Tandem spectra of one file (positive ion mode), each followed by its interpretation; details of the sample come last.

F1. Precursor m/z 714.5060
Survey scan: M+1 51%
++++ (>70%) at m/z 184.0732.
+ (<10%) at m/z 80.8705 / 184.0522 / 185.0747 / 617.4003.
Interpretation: Tentative composition C39H73NO8P+. Class: Glycerophospholipids. Estimated probability 0.73. Retention 6.7 min. Collision energy 30.
Fragment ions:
  m/z 184.0732 C5H15NO4P+

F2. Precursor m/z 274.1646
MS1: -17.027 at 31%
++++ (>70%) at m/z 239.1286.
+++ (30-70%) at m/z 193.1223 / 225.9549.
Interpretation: The ion is C13H24NO5+. A better scan would help confirm this. Retention 6.7 min. Collision energy 30.

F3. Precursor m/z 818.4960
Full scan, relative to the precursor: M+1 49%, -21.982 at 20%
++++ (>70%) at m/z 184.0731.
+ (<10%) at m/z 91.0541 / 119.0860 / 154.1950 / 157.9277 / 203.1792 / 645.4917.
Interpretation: Probably PS 39:8, C45H72NO10P, as [M+H]+. Estimated probability 0.74. Retention 6.7 min. Collision energy 30.
Fragment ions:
  m/z 91.0541 C7H7+
  m/z 119.0860 C9H11+
  m/z 184.0731 C5H15NO4P+
  m/z 203.1792 C15H23+

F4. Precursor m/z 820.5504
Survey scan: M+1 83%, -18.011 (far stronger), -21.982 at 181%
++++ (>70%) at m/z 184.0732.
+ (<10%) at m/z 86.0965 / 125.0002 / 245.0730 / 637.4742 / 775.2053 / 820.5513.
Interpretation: Probably PC 38:7;O, C46H78NO9P, as [M+H]+. Estimated probability 0.89. Retention 6.7 min. Collision energy 30.
Fragment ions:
  m/z 86.0965 C5H12N+
  m/z 184.0732 C5H15NO4P+
  m/z 820.5513 C46H79NO9P+ precursor

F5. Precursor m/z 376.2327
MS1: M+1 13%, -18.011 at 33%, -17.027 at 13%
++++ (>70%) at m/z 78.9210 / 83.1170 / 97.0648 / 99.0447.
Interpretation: Tentative composition C18H34NO7+. A better scan would help confirm this. Estimated probability 0.86. Retention 6.7 min. Collision energy 30.
Fragment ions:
  m/z 97.0648 C6H9O+
  m/z 99.0447 C5H7O2+

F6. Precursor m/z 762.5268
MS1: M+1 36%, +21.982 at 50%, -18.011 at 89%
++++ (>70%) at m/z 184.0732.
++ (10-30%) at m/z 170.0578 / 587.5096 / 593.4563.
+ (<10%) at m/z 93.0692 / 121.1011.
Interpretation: Probably PS 34:1, C40H76NO10P, as [M+H]+. Estimated probability 0.76. Retention 6.7 min. Collision energy 30.
Fragment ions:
  m/z 93.0692 C7H9+
  m/z 121.1011 C9H13+
  m/z 170.0578 C4H13NO4P+
  m/z 184.0732 C5H15NO4P+
  m/z 593.4563 C39H61O4+

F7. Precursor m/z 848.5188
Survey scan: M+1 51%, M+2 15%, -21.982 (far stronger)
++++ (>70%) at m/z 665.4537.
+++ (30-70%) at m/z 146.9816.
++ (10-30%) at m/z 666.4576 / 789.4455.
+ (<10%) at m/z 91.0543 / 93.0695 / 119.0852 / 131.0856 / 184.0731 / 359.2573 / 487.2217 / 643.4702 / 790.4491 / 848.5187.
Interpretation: Probably PC 40:10, C48H76NO8P, as [M+Na]+. Estimated probability 0.75. Retention 6.7 min. Collision energy 30.
Fragment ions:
  m/z 146.9816 C2H5NaO4P+
  m/z 487.2217 C25H37NaO6P+
  m/z 789.4455 C45H67NaO8P+
  m/z 848.5187 C48H76NNaO8P+ precursor

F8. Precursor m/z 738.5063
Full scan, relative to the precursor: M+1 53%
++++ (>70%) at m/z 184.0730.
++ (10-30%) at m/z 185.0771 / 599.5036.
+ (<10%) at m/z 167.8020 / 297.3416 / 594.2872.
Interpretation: Tentative composition C41H73NO8P+. Class: Glycerophospholipids. Estimated probability 0.83. Retention 6.7 min. Collision energy 30.
Fragment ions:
  m/z 184.0730 C5H15NO4P+
  m/z 599.5036 C39H67O4+

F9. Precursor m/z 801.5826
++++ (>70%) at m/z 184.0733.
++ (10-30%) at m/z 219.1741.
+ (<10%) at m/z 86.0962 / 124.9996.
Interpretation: Probably PC 36:3;O, C44H82NO9P, as [M+H]+. The selected precursor is its M+1 isotope peak. Estimated probability 0.77. The spectrum may be mixed. Retention 6.7 min. Collision energy 30.

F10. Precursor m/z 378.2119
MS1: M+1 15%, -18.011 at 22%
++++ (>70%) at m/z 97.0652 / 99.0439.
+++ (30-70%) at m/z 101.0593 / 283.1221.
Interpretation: Tentative composition C17H32NO8+. Estimated probability 0.52. Retention 6.7 min. Collision energy 30.
Fragment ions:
  m/z 97.0652 C6H9O+
  m/z 99.0439 C5H7O2+
  m/z 101.0593 C5H9O2+

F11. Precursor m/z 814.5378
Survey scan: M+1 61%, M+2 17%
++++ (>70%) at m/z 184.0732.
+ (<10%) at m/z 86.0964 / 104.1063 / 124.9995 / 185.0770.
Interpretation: Tentative composition C47H77NO8P+. Estimated probability 0.67. Retention 6.7 min. Collision energy 30.
Fragment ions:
  m/z 184.0732 C5H15NO4P+

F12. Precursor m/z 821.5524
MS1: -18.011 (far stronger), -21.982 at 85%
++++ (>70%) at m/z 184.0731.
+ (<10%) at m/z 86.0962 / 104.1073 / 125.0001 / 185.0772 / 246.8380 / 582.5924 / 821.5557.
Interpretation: A weak lead: PC 38:7;O, C46H78NO9P, [M+H]+. The selected precursor is its M+1 isotope peak. Estimated probability 0.67. Retention 6.7 min. Collision energy 30.

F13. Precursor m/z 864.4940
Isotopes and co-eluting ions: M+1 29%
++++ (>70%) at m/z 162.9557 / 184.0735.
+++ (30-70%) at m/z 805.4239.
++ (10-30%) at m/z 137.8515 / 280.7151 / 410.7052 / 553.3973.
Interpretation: Probably PC 40:10, C48H76NO8P, as [M+K]+. Another ion of the same compound would help confirm this. Estimated probability 0.85. Retention 6.7 min. Collision energy 30.
Fragment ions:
  m/z 162.9557 C2H5KO4P+

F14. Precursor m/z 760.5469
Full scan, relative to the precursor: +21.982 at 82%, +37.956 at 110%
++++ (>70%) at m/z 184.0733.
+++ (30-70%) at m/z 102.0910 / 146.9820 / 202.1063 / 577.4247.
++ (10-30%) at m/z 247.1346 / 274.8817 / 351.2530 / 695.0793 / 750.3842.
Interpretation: Tentative composition C41H79NO9P+. Retention 6.7 min. Collision energy 30.
Fragment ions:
  m/z 102.0910 C5H12NO+
  m/z 184.0733 C5H15NO4P+
  m/z 202.1063 C9H16NO4+
  m/z 247.1346 C18H17N+•
  m/z 351.2530 C21H35O4+

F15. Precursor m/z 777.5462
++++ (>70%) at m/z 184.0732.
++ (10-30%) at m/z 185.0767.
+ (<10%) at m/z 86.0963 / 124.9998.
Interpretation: A weak lead: PS 35:1, C41H78NO10P, [M+H]+. The selected precursor is its M+1 isotope peak. Estimated probability 0.66. The spectrum may be mixed. Retention 6.7 min. Collision energy 30.

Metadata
Sample origin: Caenorhabditis elegans
MS platform: Thermo Orbitrap ID-X Tribrid
Study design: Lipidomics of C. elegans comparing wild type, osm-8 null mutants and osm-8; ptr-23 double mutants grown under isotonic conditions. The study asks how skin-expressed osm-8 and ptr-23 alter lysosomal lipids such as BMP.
Genotype: wild type
Medium: NGM plates with OP50, 51 mM NaCl
Time: day 1 adult
Material: whole worms (day 1 adults)
Method: positive mode lipidomics, C18
Project: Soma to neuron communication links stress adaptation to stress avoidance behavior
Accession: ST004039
